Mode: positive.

spec = Spectrum(spectrum_id="S1", parent_mz=372.3475, charge="1+", msms=[(60.0449,27.4,"C2H6NO+"),(81.0701,11.8,"C6H9+"),(90.9768,15.0),(95.0857,18.8,"C7H11+"),(102.0915,49.0,"C5H12NO+"),(149.0963,36.2,"C10H13O+"),(252.2688,34.8,"C17H34N+"),(270.2794,50.0,"C17H36NO+"),(354.3370,100.0,"C22H44NO2+"),(355.3404,26.7)])
Result: Probably Cer 22:0;O2, C22H45NO3, as [M+H]+. Confidence 0.71. Retention time: 6.3 min.

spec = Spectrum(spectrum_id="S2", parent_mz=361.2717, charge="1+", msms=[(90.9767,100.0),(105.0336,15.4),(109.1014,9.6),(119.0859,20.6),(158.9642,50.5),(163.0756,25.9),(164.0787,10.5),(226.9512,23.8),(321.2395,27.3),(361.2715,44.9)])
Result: Composition C21H38NaO3+; not identified further. This ion alone may not settle the call. Some main peaks are unassigned, so the spectrum may be mixed. Retention time: 6.3 min.

spec = Spectrum(spectrum_id="S3", parent_mz=465.3354, charge="1+", msms=[(149.0964,81.2,"C10H13O+"),(150.0997,26.3),(151.0755,57.1,"C9H11O2+"),(165.0915,68.7,"C10H13O2+"),(166.0948,40.2),(177.0913,24.4,"C11H13O2+"),(191.1067,53.0,"C12H15O2+"),(205.1224,50.4,"C13H17O2+"),(206.1260,16.4),(465.3335,100.0,"C29H46NaO3+ (precursor)")])
Result: Tentative composition C29H46NaO3+. This ion alone may not settle the call. Confidence 0.64. Retention time: 6.5 min.

spec = Spectrum(spectrum_id="S4", parent_mz=479.3731, charge="1+", msms=[(95.0857,5.8,"C7H11+"),(149.0963,34.5,"C10H13O+"),(150.0998,5.5),(165.0912,40.8,"C10H13O2+"),(178.0990,15.4,"C11H14O2+•"),(179.0706,100.0,"C10H11O3+"),(180.0742,8.5),(203.1072,9.5,"C13H15O2+"),(343.2222,10.6),(345.2371,5.8)])
Result: Tentative composition C29H51O5+. Confidence 0.51. Retention time: 6.5 min.

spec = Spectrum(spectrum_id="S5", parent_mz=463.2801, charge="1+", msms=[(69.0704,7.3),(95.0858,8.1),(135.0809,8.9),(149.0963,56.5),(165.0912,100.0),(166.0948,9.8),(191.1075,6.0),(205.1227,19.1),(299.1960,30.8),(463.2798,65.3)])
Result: Low-mass fragments fit 149.0963 C10H13O+, 135.0809 C9H11O+, 95.0858 C7H11+, 69.0704 C5H9+. Ranked ion formulas (unconfirmed): C25H39N2O6+ 0.34. Retention time: 6.5 min.

spec = Spectrum(spectrum_id="S6", parent_mz=149.0960, charge="1+", msms=[(80.9481,3.8),(91.8915,4.3),(93.0700,13.5,"C7H9+"),(105.0337,5.7,"C7H5O+"),(105.0700,8.0,"C8H9+"),(121.1015,14.7,"C9H13+"),(123.0805,3.4,"C8H11O+"),(128.0197,5.0),(133.0321,3.6),(149.0963,100.0,"C10H13O+ (precursor)")])
Result: Tentative composition C10H13O+. Confidence 0.84. Retention time: 6.6 min.

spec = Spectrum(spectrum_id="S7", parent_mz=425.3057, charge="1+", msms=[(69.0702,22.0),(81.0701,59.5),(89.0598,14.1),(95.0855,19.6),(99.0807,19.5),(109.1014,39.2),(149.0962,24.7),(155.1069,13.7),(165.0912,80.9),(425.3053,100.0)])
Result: Low-mass fragments fit 155.1069 C9H15O2+, 149.0962 C10H13O+, 109.1014 C8H13+, 99.0807 C6H11O+, 95.0855 C7H11+, 89.0598 C4H9O2+, 81.0701 C6H9+, 69.0702 C5H9+. Often a marker: 89.0598 (polyethylene glycol unit); isomers are possible. Retention time: 6.7 min.

spec = Spectrum(spectrum_id="S8", parent_mz=483.3447, charge="1+", msms=[(89.0598,21.9),(91.8918,4.7),(95.0856,3.3,"C7H11+"),(133.0864,14.4),(177.1124,4.0),(240.2325,19.1),(283.1755,7.4),(321.2775,3.4,"C19H38NaO2+"),(465.3338,4.8,"C29H46NaO3+"),(483.3447,100.0,"C29H48NaO4+ (precursor)")])
Result: Likely formula C29H48O4 ([M+Na]+, ion C29H48NaO4+). Class: Prenol lipids. This ion alone may not settle the call. Confidence 0.88. Retention time: 6.7 min.

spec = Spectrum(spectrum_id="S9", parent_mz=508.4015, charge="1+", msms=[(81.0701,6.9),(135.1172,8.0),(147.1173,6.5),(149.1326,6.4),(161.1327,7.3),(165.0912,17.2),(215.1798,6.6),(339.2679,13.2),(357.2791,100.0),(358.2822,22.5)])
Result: Likely formula C30H50O5 ([M+NH4]+, ion C30H54NO5+). Some main peaks are unassigned, so the spectrum may be mixed. Retention time: 6.7 min.

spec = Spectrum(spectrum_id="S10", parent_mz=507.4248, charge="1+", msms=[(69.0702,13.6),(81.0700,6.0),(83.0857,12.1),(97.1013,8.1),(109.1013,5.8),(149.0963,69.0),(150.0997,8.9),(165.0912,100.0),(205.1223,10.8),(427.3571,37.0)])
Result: Low-mass fragments fit 149.0963 C10H13O+, 109.1013 C8H13+, 97.1013 C7H13+, 83.0857 C6H11+, 81.0700 C6H9+, 69.0702 C5H9+. Retention time: 6.8 min.

spec = Spectrum(spectrum_id="S11", parent_mz=492.4046, charge="1+", msms=[(69.0703,14.1,"C5H9+"),(83.0857,9.0,"C6H11+"),(95.0857,7.8,"C7H11+"),(149.0963,100.0,"C10H13O+"),(150.0999,10.2),(165.0913,40.7,"C10H13O2+"),(191.1072,7.0,"C12H15O2+"),(205.1228,15.1,"C13H17O2+"),(427.3572,14.8,"C29H47O2+"),(429.3362,12.5,"C28H45O3+")])
Result: Tentative composition C30H54NO4+. Confidence 0.53. Retention time: 6.8 min.
Structure candidates for C30H50O4 [M+NH4]+, most likely first: Cc1c(C)c2c(c(C)c1OC(=O)O)CCC(C)(CCCC(C)CCCC(C)CCCC(C)C)O2, p=14% | CC(C)C(C)C1(C)CC1C(C)C1CCC(C2CC3OC34CC(O)CCC4(C)C2=O)C1(C)CCO, p=6% | Cc1c(C)c2c(c(C)c1OCCCCCC(=O)O)CCC(C)(CCCC(C)CCCC(C)C)O2, p=4% | not listed, p=76%

spec = Spectrum(spectrum_id="S12", parent_mz=373.2740, charge="1+", msms=[(90.9767,18.5),(149.0963,100.0,"C10H13O+"),(150.0994,10.3),(158.9644,3.3)])
Result: Likely formula C24H36O3 ([M+H]+, ion C24H37O3+). Confidence 0.86. Retention time: 6.8 min.

spec = Spectrum(spectrum_id="S13", parent_mz=492.4410, charge="1+", msms=[(90.9767,7.2),(91.8907,5.5),(95.0856,6.9,"C7H11+"),(97.0654,5.9,"C6H9O+"),(149.0964,100.0,"C10H13O+"),(150.0997,9.8),(165.0914,10.5,"C10H13O2+"),(213.1276,4.0),(406.1599,4.6),(411.3617,14.0,"C29H47O+")])
Result: Likely formula C31H54O3 ([M+NH4]+, ion C31H58NO3+). Confidence 0.72. Retention time: 6.9 min.

spec = Spectrum(spectrum_id="S14", parent_mz=415.2123, charge="1+", msms=[(69.0703,9.7,"C5H9+"),(90.9768,8.8),(119.0858,94.7,"C9H11+"),(120.0892,12.0),(135.0807,8.3,"C9H11O+"),(149.0964,100.0,"C10H13O+"),(150.0997,10.9),(153.0549,21.8,"C8H9O3+"),(255.2113,7.2,"C19H27+"),(273.2216,16.5)])
Result: Tentative composition C24H31O6+. Confidence 0.82. Retention time: 6.9 min.

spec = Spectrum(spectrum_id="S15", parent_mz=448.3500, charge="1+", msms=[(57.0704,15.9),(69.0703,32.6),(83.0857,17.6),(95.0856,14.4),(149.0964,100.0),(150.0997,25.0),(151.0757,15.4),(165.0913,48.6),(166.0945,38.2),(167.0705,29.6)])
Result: Low-mass fragments fit 149.0964 C10H13O+, 95.0856 C7H11+, 83.0857 C6H11+, 69.0703 C5H9+, 57.0704 C4H9+. Retention time: 6.9 min.

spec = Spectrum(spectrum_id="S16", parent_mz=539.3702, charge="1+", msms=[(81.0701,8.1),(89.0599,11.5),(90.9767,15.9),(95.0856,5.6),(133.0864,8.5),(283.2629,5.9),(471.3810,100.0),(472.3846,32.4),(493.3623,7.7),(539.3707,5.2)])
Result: Low-mass fragments fit 133.0864 C6H13O3+, 95.0856 C7H11+, 89.0599 C4H9O2+, 81.0701 C6H9+. Retention time: 7.0 min.

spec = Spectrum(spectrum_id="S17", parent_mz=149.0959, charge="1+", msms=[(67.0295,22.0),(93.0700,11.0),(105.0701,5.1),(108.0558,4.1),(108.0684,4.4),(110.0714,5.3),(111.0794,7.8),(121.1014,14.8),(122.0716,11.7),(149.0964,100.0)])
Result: Composition C10H13O+; not identified further. Possibly formed in the source. Retention time: 7.0 min.

spec = Spectrum(spectrum_id="S18", parent_mz=187.0983, charge="1+", msms=[(67.0295,23.4,"C3H3N2+"),(80.0497,12.5,"C5H6N+"),(107.0606,41.5,"C6H7N2+"),(108.0559,16.2,"C5H6N3+"),(110.0714,13.4,"C5H8N3+"),(122.0716,14.5,"C6H8N3+"),(148.0873,78.0,"C8H10N3+"),(149.0825,100.0,"C7H9N4+"),(150.0904,25.3),(173.0827,27.1,"C9H9N4+")])
Result: Tentative composition C10H11N4+. Confidence 0.56. Retention time: 7.4 min.

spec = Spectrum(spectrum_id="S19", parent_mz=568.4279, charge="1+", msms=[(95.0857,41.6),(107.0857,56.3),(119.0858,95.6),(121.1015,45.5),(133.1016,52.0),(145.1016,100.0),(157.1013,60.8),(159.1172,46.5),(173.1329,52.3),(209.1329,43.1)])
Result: Low-mass fragments fit 173.1329 C13H17+, 159.1172 C12H15+, 157.1013 C12H13+, 145.1016 C11H13+, 133.1016 C10H13+, 121.1015 C9H13+, 119.0858 C9H11+, 107.0857 C8H11+, 95.0857 C7H11+. Ranked ion formulas (unconfirmed): C36H59NO2P+ 0.16. Retention time: 7.4 min.

spec = Spectrum(spectrum_id="S20", parent_mz=416.3516, charge="1+", msms=[(69.0703,13.1,"C5H9+"),(80.0499,15.8,"C5H6N+"),(119.0860,15.0,"C9H11+"),(120.0893,10.3),(138.0556,11.2,"C7H8NO2+"),(148.1123,7.3,"C10H14N+"),(150.1281,7.3,"C10H16N+"),(194.1181,58.8,"C11H16NO2+"),(370.3483,12.5,"C26H44N+"),(416.3527,100.0,"C27H46NO2+ (precursor)")])
Result: Likely formula C27H45NO2 ([M+H]+, ion C27H46NO2+). Confidence 0.84. Retention time: 7.6 min.

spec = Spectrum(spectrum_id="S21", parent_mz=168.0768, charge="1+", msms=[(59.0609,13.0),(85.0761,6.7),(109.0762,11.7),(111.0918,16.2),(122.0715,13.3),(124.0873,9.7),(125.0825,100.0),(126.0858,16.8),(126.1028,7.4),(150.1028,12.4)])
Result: Tentative composition C7H10N3O2+. Some main peaks are unassigned, so the spectrum may be mixed. Retention time: 7.6 min.

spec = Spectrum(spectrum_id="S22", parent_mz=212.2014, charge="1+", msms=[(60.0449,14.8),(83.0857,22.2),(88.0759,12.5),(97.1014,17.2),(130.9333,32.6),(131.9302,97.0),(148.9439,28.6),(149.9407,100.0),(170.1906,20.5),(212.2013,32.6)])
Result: Tentative composition C13H26NO+. Some main peaks are unassigned, so the spectrum may be mixed. Retention time: 8.3 min.

spec = Spectrum(spectrum_id="S23", parent_mz=101.0711, charge="1+", msms=[(56.9653,15.5),(59.0609,100.0,"C2H7N2+"),(60.0449,8.4,"C2H6NO+"),(79.0182,8.7),(101.0711,4.8,"C4H9N2O+ (precursor)")])
Result: Likely formula C4H8N2O ([M+H]+, ion C4H9N2O+). Confidence 0.79. Retention time: 8.4 min.
Structure candidates for C4H8N2O [M+H]+, most likely first: N-(1-aminoethenyl)acetamide, C=C(N)NC(C)=O, p=19% | N-(methyliminomethyl)acetamide, CN=CNC(C)=O, p=7% | not listed, p=74%

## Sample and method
Organism: Homo sapiens
MS platform: Q Exactive
Study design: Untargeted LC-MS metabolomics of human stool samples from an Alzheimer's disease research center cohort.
Sample: material: stool
Title: U19 Stanford ADRC Samples
Keywords: metabolomics, stool samples
